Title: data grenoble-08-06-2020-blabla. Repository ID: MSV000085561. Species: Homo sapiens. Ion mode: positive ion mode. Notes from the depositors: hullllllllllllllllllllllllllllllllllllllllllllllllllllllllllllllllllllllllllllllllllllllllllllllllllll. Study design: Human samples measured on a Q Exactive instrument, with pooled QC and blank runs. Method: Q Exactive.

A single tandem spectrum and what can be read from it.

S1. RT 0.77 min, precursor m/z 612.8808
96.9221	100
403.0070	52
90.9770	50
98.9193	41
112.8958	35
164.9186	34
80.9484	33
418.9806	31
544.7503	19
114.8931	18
Likely inorganic or metal-containing ion. Estimated probability 0.80.
